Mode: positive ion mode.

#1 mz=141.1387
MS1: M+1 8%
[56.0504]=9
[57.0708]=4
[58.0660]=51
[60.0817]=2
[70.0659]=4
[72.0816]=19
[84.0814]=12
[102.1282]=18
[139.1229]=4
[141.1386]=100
C8H17N2+; most likely C8H16N2 as [M+H]+. No structure assigned. tR 7.3 min. Energy setting: 30.
Peaks:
- 141.1386 C8H17N2+ (precursor)
- 102.1282 C6H16N+
- 84.0814 C5H10N+
- 72.0816 C4H10N+
- 70.0659 C4H8N+
- 60.0817 C3H10N+
- 58.0660 C3H8N+
- 57.0708 C4H9+
- 56.0504 C3H6N+

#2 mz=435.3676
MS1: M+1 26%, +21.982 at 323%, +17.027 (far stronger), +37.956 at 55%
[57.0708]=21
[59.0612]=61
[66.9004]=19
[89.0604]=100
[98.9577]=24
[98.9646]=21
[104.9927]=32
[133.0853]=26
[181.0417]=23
Tentative composition C24H51O6+. Another ion of the same compound would help confirm this. Much of the strong signal is not assigned to this ion. tR 7.1 min. Energy setting: 30.

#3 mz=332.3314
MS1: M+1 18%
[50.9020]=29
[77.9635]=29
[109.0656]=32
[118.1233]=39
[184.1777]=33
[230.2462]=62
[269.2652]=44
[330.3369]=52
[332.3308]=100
Composition C23H42N+; not identified further. A better scan would help confirm this. Much of the strong signal is not assigned to this ion. tR 7.2 min. Energy setting: 30.

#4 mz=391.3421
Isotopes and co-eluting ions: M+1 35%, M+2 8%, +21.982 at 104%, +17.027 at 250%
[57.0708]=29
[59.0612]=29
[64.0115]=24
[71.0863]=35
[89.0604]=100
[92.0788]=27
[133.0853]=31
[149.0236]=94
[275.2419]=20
Tentatively 2-[2-[2-(2-tetradecoxyethoxy)ethoxy]ethoxy]ethanol, CCCCCCCCCCCCCCOCCOCCOCCOCCO or a related isomer (C22H46O5, [M+H]+). tR 7.2 min. Energy setting: 30.

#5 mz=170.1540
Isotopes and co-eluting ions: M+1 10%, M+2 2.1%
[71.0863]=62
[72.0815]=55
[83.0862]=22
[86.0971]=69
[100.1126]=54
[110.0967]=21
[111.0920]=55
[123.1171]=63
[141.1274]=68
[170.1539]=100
C10H20NO+; most likely C10H19NO as [M+H]+. No structure assigned. tR 7.7 min. Energy setting: 30.
Peaks:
- 170.1539 C10H20NO+ (precursor)
- 141.1274 C9H17O+
- 123.1171 C9H15+
- 110.0967 C7H12N+
- 100.1126 C6H14N+
- 86.0971 C5H12N+
- 83.0862 C6H11+
- 72.0815 C4H10N+
- 71.0863 C5H11+

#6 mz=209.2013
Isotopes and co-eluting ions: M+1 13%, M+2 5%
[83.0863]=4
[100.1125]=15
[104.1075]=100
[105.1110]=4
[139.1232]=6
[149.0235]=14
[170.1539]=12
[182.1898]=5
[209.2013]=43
Tentative composition C13H25N2+. The call may need more than this one scan. Much of the strong signal is not assigned to this ion. tR 7.6 min. Energy setting: 30.

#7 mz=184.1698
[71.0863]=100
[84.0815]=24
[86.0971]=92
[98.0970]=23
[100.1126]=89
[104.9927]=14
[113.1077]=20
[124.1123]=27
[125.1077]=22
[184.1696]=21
C11H22NO+; most likely C11H21NO as [M+H]+. No structure assigned. The spectrum may be mixed. tR 8.1 min. Energy setting: 30.
Peaks:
- 184.1696 C11H22NO+ (precursor)
- 124.1123 C8H14N+
- 100.1126 C6H14N+
- 98.0970 C6H12N+
- 86.0971 C5H12N+
- 84.0815 C5H10N+
- 71.0863 C5H11+

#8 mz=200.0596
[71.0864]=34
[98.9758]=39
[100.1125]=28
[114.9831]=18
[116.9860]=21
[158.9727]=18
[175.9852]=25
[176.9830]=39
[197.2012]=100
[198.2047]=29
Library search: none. No confident formula. The spectrum may be mixed. tR 7.5 min. Energy setting: 30.

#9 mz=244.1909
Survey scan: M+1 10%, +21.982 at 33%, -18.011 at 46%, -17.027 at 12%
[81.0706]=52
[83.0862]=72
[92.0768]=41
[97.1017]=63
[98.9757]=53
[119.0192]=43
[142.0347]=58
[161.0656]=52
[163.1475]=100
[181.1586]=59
Composition C13H26NO3+; not identified further. tR 7.8 min. Energy setting: 30.

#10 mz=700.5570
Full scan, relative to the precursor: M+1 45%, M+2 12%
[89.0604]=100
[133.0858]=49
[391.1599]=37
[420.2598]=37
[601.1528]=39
Tentatively CCCCCCCCCCCCCCCCOCCOCCOCCOCCOCCOCCOCCOCCOCCOCCO or a related isomer (C36H74O11, [M+NH4]+). tR 7.5 min. Energy setting: 30.
Peaks:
- 133.0858 C6H13O3+
- 89.0604 C4H9O2+
Chance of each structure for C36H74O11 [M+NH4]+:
- CCCCCCCCCCCCCCCCOCCOCCOCCOCCOCCOCCOCCOCCOCCOCCO 41%
- CCCCCCCCOCCOCCOCCOCCOCCOCCOCCOCCOCCOCCOCCCCCCCC 4%
- not listed 55%

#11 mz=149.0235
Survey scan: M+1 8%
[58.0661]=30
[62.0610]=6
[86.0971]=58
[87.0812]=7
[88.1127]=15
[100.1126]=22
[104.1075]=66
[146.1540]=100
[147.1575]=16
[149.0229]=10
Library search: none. No confident formula. tR 7.1 min. Energy setting: 30.

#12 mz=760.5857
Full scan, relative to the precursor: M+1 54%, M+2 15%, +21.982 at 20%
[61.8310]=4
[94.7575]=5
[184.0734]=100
Likely the lipid PC 34:1 (C42H82NO8P, [M+H]+). A better scan would help confirm this. tR 7.5 min. Energy setting: 30.
Peaks:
- 184.0734 C5H15NO4P+

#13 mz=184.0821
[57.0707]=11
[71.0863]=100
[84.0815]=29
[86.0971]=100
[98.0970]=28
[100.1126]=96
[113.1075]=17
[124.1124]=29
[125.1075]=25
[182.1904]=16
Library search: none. No confident formula. Small ions: 113.1075 C6H13N2+. The spectrum may be mixed. tR 8.1 min. Energy setting: 30.

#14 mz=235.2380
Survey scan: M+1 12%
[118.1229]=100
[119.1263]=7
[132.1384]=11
Tentative composition C12H31N2O2+. The call may need more than this one scan. tR 7.6 min. Energy setting: 30.
Peaks:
- 132.1384 C7H18NO+
- 118.1229 C6H16NO+

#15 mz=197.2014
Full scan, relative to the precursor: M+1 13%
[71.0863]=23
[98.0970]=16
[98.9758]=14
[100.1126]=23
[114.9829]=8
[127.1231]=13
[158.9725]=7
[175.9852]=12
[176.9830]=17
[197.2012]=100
Tentative composition C12H25N2+. The call may need more than this one scan. tR 7.2 min. Energy setting: 30.

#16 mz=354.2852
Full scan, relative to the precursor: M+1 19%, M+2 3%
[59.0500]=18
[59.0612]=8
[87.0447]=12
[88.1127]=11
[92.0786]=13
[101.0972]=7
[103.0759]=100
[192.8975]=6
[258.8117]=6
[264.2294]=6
C17H40NO6+; most likely C17H36O6 as [M+NH4]+. No structure assigned. Likely class: Organooxygen compounds. A better scan would help confirm this. tR 7.6 min. Energy setting: 30.
Peaks:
- 103.0759 C5H11O2+
- 101.0972 C6H13O+
- 87.0447 C4H7O2+
- 59.0500 C3H7O+
Chance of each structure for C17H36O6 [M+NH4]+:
- CCCCOCCOCCOCOCCOCCOCCCC 38%
- not listed 62%

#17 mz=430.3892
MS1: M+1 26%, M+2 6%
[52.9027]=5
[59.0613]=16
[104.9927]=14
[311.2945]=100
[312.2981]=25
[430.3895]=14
Tentative composition C25H52NO4+. tR 7.4 min. Energy setting: 30.

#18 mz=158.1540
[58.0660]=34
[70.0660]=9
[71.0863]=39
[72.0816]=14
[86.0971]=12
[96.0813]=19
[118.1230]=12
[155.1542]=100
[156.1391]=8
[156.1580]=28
C9H20NO+; most likely C9H19NO as [M+H]+. No structure assigned. The spectrum may be mixed. tR 7.6 min. Energy setting: 30.
Peaks:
- 118.1230 C6H16NO+
- 96.0813 C6H10N+
- 86.0971 C5H12N+
- 72.0816 C4H10N+
- 71.0863 C5H11+
- 70.0660 C4H8N+
- 58.0660 C3H8N+

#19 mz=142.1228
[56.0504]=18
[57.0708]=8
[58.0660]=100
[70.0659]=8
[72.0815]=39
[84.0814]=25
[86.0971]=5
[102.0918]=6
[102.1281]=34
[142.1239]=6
C8H16NO+; most likely C8H15NO as [M+H]+. No structure assigned. The spectrum may be mixed. tR 7.9 min. Energy setting: 30.
Peaks:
- 142.1239 C8H16NO+ (precursor)
- 102.0918 C5H12NO+
- 86.0971 C5H12N+
- 84.0814 C5H10N+
- 72.0815 C4H10N+
- 70.0659 C4H8N+
- 58.0660 C3H8N+
- 57.0708 C4H9+
- 56.0504 C3H6N+

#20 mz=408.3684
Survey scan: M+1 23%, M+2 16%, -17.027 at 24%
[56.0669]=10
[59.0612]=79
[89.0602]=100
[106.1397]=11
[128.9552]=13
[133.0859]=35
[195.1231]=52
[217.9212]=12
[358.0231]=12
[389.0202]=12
Tentative composition C22H50NO5+. tR 7.1 min. Energy setting: 30.
Peaks:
- 195.1231 C8H19O5+
Chance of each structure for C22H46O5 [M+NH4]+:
- 2-[2-[2-(2-tetradecoxyethoxy)ethoxy]ethoxy]ethanol, CCCCCCCCCCCCCCOCCOCCOCCOCCO 26%
- not listed 74%

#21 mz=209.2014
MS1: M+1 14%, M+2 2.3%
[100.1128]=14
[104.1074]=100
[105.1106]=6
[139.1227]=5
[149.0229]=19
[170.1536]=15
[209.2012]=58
Tentative composition C13H25N2+. The call may need more than this one scan. Much of the strong signal is not assigned to this ion. tR 7.1 min. Energy setting: 30.

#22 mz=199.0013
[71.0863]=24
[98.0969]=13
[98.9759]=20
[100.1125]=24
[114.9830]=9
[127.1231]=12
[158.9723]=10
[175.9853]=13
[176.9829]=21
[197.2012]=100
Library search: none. No confident formula. The spectrum may be mixed. tR 7.7 min. Energy setting: 30.

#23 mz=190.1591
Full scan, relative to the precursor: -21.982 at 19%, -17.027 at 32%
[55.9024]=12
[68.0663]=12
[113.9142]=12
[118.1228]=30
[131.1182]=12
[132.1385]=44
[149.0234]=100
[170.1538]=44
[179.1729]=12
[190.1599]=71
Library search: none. No confident formula. Neutral losses: HF to 170.1538. tR 7.7 min. Energy setting: 30.

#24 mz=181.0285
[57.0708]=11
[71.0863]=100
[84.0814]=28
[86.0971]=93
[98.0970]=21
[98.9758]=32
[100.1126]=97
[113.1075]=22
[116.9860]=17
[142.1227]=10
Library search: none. No confident formula. The spectrum may be mixed. tR 7.8 min. Energy setting: 30.

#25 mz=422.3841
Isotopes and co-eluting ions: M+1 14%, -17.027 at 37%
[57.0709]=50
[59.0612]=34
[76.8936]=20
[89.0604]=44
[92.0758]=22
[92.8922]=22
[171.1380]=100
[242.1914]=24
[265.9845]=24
C23H52NO5+; most likely C23H48O5 as [M+NH4]+. No structure assigned. A better scan would help confirm this. tR 7.7 min. Energy setting: 30.
Peaks:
- 171.1380 C10H19O2+
- 57.0709 C4H9+
Chance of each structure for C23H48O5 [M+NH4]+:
- 2-[2-[2-(2-pentadecoxyethoxy)ethoxy]ethoxy]ethanol, CCCCCCCCCCCCCCCOCCOCCOCCOCCO 33%
- 1-[2-[2-[2-(2-heptoxyethoxy)ethoxy]ethoxy]ethoxy]octane, CCCCCCCCOCCOCCOCCOCCOCCCCCCC 7%
- 1-[2-[2-[2-(2-pentoxyethoxy)ethoxy]ethoxy]ethoxy]decane, CCCCCCCCCCOCCOCCOCCOCCOCCCCC 3%
- not listed 57%

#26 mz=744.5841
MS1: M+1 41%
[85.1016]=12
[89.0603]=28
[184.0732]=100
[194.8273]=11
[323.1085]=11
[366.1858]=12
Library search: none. No confident formula. Small ions: 89.0603 C4H9O2+, 85.1016 C6H13+. Possible markers: 89.0603 (polyethylene glycol unit). tR 7.4 min. Energy setting: 30.

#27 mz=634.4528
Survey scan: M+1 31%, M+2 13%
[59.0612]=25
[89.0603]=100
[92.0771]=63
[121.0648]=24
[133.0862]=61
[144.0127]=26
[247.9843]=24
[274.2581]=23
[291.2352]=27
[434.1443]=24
[M+NH4]+ of C33H60O10: Nonoxynol-9, CCCCCCCCCc1ccc(OCCOCCOCCOCCOCCOCCOCCOCCOCCO)cc1, or an isomer much like it. Much of the strong signal is not assigned to this ion. tR 7.9 min. Energy setting: 30.

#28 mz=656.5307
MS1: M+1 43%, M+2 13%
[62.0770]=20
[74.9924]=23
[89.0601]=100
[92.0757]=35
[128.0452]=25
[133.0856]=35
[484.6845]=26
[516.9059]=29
Tentative composition C34H74NO10+. Much of the strong signal is not assigned to this ion. tR 7.5 min. Energy setting: 30.

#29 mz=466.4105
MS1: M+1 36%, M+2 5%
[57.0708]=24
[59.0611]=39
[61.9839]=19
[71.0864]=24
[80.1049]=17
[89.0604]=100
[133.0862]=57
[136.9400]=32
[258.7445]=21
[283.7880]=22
Tentative composition C25H56NO6+. The call may need more than this one scan. tR 7.5 min. Energy setting: 30.
Peaks:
- 71.0864 C5H11+
- 57.0708 C4H9+

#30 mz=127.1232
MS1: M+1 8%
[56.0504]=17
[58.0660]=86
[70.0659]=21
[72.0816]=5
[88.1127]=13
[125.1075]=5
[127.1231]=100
C7H15N2+; most likely C7H14N2 as [M+H]+. No structure assigned. tR 7.3 min. Energy setting: 30.
Peaks:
- 127.1231 C7H15N2+ (precursor)
- 88.1127 C5H14N+
- 72.0816 C4H10N+
- 70.0659 C4H8N+
- 58.0660 C3H8N+
- 56.0504 C3H6N+

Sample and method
Organism: Homo sapiens
Instrument: Thermo Q Exactive Orbitrap
Material: cultured cells
Genotype: IFITM3 overexpression
Strain: K562
Sample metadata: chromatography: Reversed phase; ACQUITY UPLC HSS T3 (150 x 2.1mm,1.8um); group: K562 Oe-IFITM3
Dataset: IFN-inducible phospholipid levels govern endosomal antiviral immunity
